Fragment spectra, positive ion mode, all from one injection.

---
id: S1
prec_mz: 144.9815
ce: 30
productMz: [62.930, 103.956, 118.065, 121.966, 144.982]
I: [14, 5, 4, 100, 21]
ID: Reads as inorganic or metal-containing ion. Observed at 12.7 min.

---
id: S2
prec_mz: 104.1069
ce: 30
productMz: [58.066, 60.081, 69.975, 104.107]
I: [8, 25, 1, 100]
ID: Tentative composition C5H14NO+. Observed at 12.6 min.
Assigned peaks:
  58.066 = C3H8N+ (C2H6O lost)
  60.081 = C3H10N+ (C2H4O lost)
  104.107 = precursor

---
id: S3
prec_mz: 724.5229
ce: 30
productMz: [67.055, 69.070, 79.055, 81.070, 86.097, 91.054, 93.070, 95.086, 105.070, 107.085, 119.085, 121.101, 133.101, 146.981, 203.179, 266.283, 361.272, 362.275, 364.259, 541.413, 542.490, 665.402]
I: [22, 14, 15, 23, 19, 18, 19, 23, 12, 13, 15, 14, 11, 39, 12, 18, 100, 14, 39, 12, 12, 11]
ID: The ion is C41H75NO7P+. Likely class: Glycerophospholipids. Observed at 12.6 min.
Assigned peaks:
  67.055 = C5H7+
  69.070 = C5H9+
  79.055 = C6H7+
  81.070 = C6H9+
  86.097 = C5H12N+
  91.054 = C7H7+
  93.070 = C7H9+
  95.086 = C7H11+
  105.070 = C8H9+
  107.085 = C8H11+
  119.085 = C9H11+
  121.101 = C9H13+
  133.101 = C10H13+
  203.179 = C15H23+
  364.259 = C22H36O4+•
  541.413 = C34H55NO4+•

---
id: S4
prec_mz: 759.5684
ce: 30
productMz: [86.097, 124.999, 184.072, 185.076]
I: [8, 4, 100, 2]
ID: Tentatively the lipid PC 34:2 (C42H80NO8P, [M+H]+). The selected precursor is its M+1 isotope peak. Observed at 12.7 min.

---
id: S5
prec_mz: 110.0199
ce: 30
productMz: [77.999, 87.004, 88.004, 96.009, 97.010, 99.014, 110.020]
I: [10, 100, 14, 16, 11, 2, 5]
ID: Likely magnesium adduct ion: MgC2H4N3O+. A better scan would help confirm this. Observed at 12.6 min.

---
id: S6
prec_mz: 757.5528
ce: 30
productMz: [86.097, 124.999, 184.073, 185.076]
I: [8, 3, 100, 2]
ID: [M+H]+ of PC 34:3, C42H78NO8P. The selected precursor is its M+1 isotope peak. Observed at 12.7 min.

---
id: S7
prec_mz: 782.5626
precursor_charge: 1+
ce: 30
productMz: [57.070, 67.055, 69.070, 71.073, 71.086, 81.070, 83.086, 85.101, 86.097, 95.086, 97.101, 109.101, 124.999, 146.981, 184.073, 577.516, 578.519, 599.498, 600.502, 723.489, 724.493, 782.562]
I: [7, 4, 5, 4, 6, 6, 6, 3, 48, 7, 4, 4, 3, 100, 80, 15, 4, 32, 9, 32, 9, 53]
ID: C42H82NNaO8P+; most likely C42H82NO8P as [M+Na]+. No structure assigned. Likely class: Glycerophospholipids. Observed at 12.7 min.
Assigned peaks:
  57.070 = C4H9+
  69.070 = C5H9+
  71.086 = C5H11+
  81.070 = C6H9+
  83.086 = C6H11+
  86.097 = C5H12N+
  95.086 = C7H11+
  109.101 = C8H13+
  146.981 = C2H5NaO4P+
  782.562 = precursor

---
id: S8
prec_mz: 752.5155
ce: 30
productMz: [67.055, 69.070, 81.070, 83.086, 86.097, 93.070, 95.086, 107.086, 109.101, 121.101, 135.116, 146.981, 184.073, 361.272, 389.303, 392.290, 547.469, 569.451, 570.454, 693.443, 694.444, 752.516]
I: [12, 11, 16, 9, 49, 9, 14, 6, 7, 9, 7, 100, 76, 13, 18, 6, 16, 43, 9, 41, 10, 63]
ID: C40H76NNaO8P+; most likely C40H76NO8P as [M+Na]+. No structure assigned. Likely class: Glycerophospholipids. Observed at 12.6 min.
Assigned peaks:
  67.055 = C5H7+
  69.070 = C5H9+
  81.070 = C6H9+
  83.086 = C6H11+
  86.097 = C5H12N+
  93.070 = C7H9+
  95.086 = C7H11+
  107.086 = C8H11+
  109.101 = C8H13+
  121.101 = C9H13+
  135.116 = C10H15+
  146.981 = C2H5NaO4P+
  361.272 = C21H38NaO3+
  389.303 = C23H42NaO3+
  547.469 = C33H64NaO4+
  752.516 = precursor

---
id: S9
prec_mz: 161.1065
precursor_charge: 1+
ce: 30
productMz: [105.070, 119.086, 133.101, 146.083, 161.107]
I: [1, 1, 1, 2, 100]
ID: C10H13N2+; most likely C10H12N2 as [M+H]+. No structure assigned. Observed at 12.6 min.
Assigned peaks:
  105.070 = C8H9+ (C2H4N2 lost)
  119.086 = C9H11+ (CH2N2 lost)
  146.083 = C9H10N2+•
  161.107 = precursor
Ranked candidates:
  2-propan-2-yl-5H-benzimidazole, CC(C)C1=NC2=CCC=CC2=N1 as [M+H]+ 0.07
  3-methyl-6-propan-2-ylpyrrolo[3,4-c]pyrrole, CC1=C2C=NC(C(C)C)=C2C=N1 as [M+H]+ 0.05
  Cc1ccc2c(C)[n+](C)ccn12 as [M]+ 0.03
  other 0.85

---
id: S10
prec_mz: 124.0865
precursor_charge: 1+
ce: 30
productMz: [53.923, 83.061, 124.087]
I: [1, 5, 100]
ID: The ion is C6H10N3+. A better scan would help confirm this. Observed at 12.7 min.
Assigned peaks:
  83.061 = C4H7N2+ (C2H3N lost)
  124.087 = precursor

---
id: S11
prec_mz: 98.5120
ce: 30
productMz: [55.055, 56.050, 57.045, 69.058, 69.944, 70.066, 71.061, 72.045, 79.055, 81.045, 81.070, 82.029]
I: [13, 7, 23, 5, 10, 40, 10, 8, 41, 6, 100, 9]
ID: Formula: undetermined. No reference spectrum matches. Observed at 12.6 min.

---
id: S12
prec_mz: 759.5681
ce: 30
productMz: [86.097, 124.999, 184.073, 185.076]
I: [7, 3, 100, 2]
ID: Tentatively the lipid PC 34:2 (C42H80NO8P, [M+H]+). The selected precursor is its M+1 isotope peak. Observed at 12.6 min.

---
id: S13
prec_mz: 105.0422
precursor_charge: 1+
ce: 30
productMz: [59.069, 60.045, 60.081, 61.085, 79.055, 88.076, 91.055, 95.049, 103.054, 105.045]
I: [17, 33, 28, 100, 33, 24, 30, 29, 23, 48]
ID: Formula: undetermined. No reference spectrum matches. Observed at 12.6 min.

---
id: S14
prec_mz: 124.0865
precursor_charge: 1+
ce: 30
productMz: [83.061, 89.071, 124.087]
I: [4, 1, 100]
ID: The ion is C6H10N3+. A better scan would help confirm this. Observed at 12.5 min.
Assigned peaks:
  83.061 = C4H7N2+ (C2H3N lost)
  124.087 = precursor

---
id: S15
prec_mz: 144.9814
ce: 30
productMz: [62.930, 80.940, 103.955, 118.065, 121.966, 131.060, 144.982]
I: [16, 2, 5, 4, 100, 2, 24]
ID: Reads as inorganic or metal-containing ion. Observed at 12.6 min.

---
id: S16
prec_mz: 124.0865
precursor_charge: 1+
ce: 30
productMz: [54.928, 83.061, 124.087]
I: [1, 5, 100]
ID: The ion is C6H10N3+. A better scan would help confirm this. Observed at 12.6 min.
Assigned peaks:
  83.061 = C4H7N2+ (C2H3N lost)
  124.087 = precursor

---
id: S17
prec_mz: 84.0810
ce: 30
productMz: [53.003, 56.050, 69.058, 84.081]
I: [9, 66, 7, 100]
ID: Tentative composition C5H10N+. The spectrum may be mixed. Observed at 12.7 min.
Assigned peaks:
  56.050 = C3H6N+ (C2H4 lost)
  84.081 = precursor

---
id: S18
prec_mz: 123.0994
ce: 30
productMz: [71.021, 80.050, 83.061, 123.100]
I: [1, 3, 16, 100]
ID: Tentative composition C8H12N+. The selected precursor is its M+1 isotope peak. The spectrum may be mixed. Observed at 12.6 min.

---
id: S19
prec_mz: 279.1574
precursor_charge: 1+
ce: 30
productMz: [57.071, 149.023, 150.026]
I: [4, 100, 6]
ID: [M+H]+ of C16H22O4; a weak lead is Dibutyl phthalate, CCCCOC(=O)c1ccccc1C(=O)OCCCC or something close to it. Likely class: Benzene and substituted derivatives. Observed at 12.6 min.
Assigned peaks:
  57.071 = C4H9+
  149.023 = C8H5O3+
Ranked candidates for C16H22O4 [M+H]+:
  Dibutyl phthalate, CCCCOC(=O)c1ccccc1C(=O)OCCCC 0.55
  Diisobutyl phthalate, CC(C)COC(=O)c1ccccc1C(=O)OCC(C)C 0.11
  other 0.34

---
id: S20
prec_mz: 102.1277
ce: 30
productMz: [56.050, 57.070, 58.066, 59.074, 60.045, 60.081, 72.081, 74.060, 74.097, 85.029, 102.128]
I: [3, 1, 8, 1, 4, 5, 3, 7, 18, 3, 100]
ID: [M+H]+ of C6H15N, probably Triethylamine, CCN(CC)CC. Likely class: Organonitrogen compounds. Observed at 12.6 min.
Assigned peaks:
  57.070 = C4H9+ (C2H7N lost)
  58.066 = C3H8N+ (C3H8 lost)
  60.081 = C3H10N+ (C3H6 lost)
  72.081 = C4H10N+ (C2H6 lost)
  74.097 = C4H12N+ (C2H4 lost)
  102.128 = precursor
Ranked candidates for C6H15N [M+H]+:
  Triethylamine, CCN(CC)CC 0.73
  other 0.27

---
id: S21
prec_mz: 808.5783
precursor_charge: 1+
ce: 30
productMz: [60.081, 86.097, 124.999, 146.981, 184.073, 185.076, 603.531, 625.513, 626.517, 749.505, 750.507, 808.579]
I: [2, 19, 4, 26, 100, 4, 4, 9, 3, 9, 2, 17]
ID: Tentative composition C44H84NNaO8P+. Observed at 12.6 min.
Assigned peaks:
  86.097 = C5H12N+
  146.981 = C2H5NaO4P+
  808.579 = precursor

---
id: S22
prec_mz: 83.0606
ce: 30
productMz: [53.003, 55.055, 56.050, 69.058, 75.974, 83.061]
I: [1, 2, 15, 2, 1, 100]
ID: C4H7N2+; most likely C4H6N2 as [M+H]+. No structure assigned. Observed at 12.7 min.
Assigned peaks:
  56.050 = C3H6N+ (HCN lost)
  83.061 = precursor
Ranked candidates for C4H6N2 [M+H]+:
  Fomepizole, Cc1cn[nH]c1 0.23
  4-methylimidazole, Cc1cnc[nH]1 0.06
  1-Methylimidazole, Cn1ccnc1 0.05
  2-Methylimidazole, Cc1ncc[nH]1 0.04
  other 0.62

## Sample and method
Species: Homo sapiens
Material: colorectal cancer cells
Genotype: SIRT3 knockdown (shSIRT3)
Method: positive mode, HSS T3 reversed phase
Time: 72 h pyruvate deprivation
Treatment: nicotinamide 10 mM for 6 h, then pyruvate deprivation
Strain: RKO
Data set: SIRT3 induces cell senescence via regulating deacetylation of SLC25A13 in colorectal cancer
